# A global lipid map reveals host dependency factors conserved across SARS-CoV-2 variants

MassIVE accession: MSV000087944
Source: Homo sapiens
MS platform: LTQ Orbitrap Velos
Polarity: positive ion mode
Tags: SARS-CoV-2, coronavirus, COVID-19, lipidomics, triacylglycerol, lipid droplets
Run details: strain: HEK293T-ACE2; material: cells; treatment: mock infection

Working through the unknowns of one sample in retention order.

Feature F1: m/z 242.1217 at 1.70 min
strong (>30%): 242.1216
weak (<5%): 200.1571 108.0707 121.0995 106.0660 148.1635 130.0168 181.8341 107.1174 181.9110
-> Tentative composition C12H20NO2S+. A better scan would help confirm this.

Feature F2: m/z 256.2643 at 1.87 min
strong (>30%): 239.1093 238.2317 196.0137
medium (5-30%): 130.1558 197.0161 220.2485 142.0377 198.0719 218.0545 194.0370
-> Tentative composition C16H34NO+. A better scan would help confirm this. Much of the strong signal is not assigned to this ion.

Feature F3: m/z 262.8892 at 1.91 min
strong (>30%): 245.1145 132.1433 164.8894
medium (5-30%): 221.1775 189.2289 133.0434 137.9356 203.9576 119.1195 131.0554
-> Reads as inorganic or metal-containing ion. A better scan would help confirm this. (p = 0.78)

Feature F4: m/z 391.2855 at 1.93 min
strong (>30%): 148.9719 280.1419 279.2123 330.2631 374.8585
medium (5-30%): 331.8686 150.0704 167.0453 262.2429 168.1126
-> Tentative composition C24H39O4+. Much of the strong signal is not assigned to this ion.

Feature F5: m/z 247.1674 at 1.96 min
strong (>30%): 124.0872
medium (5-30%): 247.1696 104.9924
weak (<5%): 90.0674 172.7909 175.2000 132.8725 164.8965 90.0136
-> Possibly a dimer of the ion at 124.0872. Formula candidates: C12H19N6+, score 0.10. Low-mass fragments fit 124.0872 C6H10N3+.

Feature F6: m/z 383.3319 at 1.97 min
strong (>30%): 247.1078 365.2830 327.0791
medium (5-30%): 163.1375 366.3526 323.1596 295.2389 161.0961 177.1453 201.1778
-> Low-mass fragments fit 161.0961 C11H13O+.

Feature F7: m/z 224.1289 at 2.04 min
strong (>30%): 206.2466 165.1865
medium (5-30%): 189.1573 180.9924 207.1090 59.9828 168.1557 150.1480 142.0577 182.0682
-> Tentative composition C12H18NO3+. A better scan would help confirm this. Much of the strong signal is not assigned to this ion.

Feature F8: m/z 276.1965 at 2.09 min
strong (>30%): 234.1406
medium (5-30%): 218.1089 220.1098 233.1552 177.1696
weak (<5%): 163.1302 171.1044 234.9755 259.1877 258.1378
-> Composition C17H26NO2+; not identified further. A better scan would help confirm this. Much of the strong signal is not assigned to this ion.

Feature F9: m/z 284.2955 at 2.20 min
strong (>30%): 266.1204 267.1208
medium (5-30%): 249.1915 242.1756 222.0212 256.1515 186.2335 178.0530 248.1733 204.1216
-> Tentative composition C18H38NO+. Much of the strong signal is not assigned to this ion.

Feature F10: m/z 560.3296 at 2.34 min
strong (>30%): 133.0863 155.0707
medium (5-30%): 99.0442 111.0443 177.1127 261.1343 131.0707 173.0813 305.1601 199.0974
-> Fragment formulas: 155.0707 C8H11O3+, 133.0863 C6H13O3+, 99.0442 C5H7O2+. Likely formula C24H46O13 ([M+NH4]+, ion C24H50NO13+). (p = 0.81)

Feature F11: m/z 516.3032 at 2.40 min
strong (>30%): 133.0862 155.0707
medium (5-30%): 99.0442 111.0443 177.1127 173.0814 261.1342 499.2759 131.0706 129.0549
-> Peaks explained: 177.1127 C8H17O4+, 173.0814 C8H13O4+, 155.0707 C8H11O3+, 133.0862 C6H13O3+, 111.0443 C6H7O2+, 99.0442 C5H7O2+. Likely formula C22H42O12 ([M+NH4]+, ion C22H46NO12+). (p = 0.81).
Ranked candidates for C22H42O12 [M+NH4]+: OCCOCCOCCOCCOC1COC2C(OCCOCCOCCOCCO)COC12, p=11% | O=C(CCCCC(=O)OCCOCCOCCOCCO)OCCOCCOCCOCCO, p=5% | something else, p=84%

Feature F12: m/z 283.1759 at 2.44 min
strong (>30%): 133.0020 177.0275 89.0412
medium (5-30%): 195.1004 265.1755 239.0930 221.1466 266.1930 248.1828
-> Composition C12H27O7+; not identified further. A better scan would help confirm this. Much of the strong signal is not assigned to this ion.

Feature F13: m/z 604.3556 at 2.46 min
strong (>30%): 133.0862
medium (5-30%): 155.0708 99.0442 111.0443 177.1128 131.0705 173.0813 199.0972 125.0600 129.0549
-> Peaks explained: 155.0708 C8H11O3+, 133.0862 C6H13O3+, 111.0443 C6H7O2+, 99.0442 C5H7O2+. Likely formula C26H50O14 ([M+NH4]+, ion C26H54NO14+). (p = 0.78)

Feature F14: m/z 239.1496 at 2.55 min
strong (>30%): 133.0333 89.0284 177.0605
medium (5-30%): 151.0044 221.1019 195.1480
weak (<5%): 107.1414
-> Composition C10H23O6+; not identified further. A better scan would help confirm this. Much of the strong signal is not assigned to this ion.

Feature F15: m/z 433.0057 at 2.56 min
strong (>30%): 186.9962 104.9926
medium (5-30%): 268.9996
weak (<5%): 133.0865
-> Reads as salt cluster ion (C10H15O10Na6+). (p = 0.87)

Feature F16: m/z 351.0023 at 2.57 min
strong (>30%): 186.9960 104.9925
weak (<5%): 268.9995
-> Reads as salt cluster ion (C8H12O8Na5+). (p = 0.97)

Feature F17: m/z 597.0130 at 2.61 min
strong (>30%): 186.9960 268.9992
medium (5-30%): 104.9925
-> Reads as salt cluster ion (C14H21O14Na8+). (p = 0.94)

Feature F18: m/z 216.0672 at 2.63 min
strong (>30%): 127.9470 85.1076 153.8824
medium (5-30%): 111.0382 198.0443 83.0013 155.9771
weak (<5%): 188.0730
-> Tentative composition C7H15NNaO3S+. A better scan would help confirm this. Much of the strong signal is not assigned to this ion.

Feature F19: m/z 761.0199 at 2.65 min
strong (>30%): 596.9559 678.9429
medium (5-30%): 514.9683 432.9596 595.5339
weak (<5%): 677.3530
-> Reads as salt cluster ion (C18H27O18Na10+). A better scan would help confirm this. (p = 0.77)

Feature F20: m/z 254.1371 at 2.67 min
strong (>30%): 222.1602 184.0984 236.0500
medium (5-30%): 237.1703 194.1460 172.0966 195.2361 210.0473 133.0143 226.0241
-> Tentative composition C11H21NNaO4+. This ion alone may not settle the call. Much of the strong signal is not assigned to this ion.

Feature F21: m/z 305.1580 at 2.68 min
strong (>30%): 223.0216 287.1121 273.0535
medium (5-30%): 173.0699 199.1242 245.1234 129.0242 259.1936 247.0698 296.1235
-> Tentative composition C12H26NaO7+. This ion alone may not settle the call. Much of the strong signal is not assigned to this ion.

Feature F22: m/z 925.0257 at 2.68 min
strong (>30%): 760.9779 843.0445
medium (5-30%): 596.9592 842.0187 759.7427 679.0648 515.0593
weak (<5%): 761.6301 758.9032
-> Reads as salt cluster ion (C22H33O22Na12+). A better scan would help confirm this. (p = 0.84)

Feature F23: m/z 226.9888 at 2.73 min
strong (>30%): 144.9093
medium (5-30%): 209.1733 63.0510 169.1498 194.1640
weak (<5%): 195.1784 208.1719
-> Reads as salt cluster ion (C4H7O5Na4+). A better scan would help confirm this. (p = 0.95)

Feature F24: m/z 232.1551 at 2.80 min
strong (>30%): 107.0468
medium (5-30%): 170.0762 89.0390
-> Tentative composition C11H22NO4+. A better scan would help confirm this. Much of the strong signal is not assigned to this ion.

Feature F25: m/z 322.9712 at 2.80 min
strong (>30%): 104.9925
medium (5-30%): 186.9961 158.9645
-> Reads as salt cluster ion (C6H6O6F3Na4+). (p = 0.80)

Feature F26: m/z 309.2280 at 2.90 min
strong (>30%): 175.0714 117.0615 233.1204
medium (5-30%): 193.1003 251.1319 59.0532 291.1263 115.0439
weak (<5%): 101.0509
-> Composition C15H33O6+; not identified further. A better scan would help confirm this. Much of the strong signal is not assigned to this ion.

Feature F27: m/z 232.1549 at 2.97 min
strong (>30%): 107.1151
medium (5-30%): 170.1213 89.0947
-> Tentative composition C11H22NO4+. Much of the strong signal is not assigned to this ion.

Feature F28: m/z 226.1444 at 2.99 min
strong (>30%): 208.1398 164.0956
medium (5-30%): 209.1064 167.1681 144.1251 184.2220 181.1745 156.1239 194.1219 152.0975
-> Tentative composition C12H20NO3+. Much of the strong signal is not assigned to this ion.

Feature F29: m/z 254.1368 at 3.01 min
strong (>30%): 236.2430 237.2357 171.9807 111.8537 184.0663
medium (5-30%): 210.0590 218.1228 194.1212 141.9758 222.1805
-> Tentative composition C11H21NNaO4+. This ion alone may not settle the call. Much of the strong signal is not assigned to this ion.

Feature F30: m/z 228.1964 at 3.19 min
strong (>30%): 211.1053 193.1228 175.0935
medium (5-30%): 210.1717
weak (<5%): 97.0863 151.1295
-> Tentative composition C13H26NO2+. Much of the strong signal is not assigned to this ion.

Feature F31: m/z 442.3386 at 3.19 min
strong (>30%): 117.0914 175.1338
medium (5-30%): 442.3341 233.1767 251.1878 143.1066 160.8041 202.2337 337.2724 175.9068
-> Tentatively PPG (7), CC(O)COC(C)COC(C)COC(C)COC(C)COC(C)COC(C)CO (C21H44O8, [M+NH4]+). A better scan would help confirm this. (p = 0.53).
Ranked candidates for C21H44O8 [M+NH4]+: PPG (7), CC(O)COC(C)COC(C)COC(C)COC(C)COC(C)COC(C)CO, p=53% | something else, p=47%

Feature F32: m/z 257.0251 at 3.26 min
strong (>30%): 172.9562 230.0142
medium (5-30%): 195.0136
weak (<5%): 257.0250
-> Assigned ions: 230.0142 C10H10Cl2NO+, 172.9562 C7H3Cl2O+. Likely formula C11H10Cl2N2O ([M+H]+, ion C11H11Cl2N2O+). Class: Benzene and substituted derivatives. (p = 0.89)

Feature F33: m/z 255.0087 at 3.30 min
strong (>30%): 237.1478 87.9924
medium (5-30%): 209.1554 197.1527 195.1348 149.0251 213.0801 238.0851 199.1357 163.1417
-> Tentative composition C10H11N2S3+. A better scan would help confirm this. Much of the strong signal is not assigned to this ion.

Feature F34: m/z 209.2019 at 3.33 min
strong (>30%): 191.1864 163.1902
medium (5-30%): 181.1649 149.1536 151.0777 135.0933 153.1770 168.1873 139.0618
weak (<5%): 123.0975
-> Tentative composition C13H25N2+. A better scan would help confirm this. Much of the strong signal is not assigned to this ion.
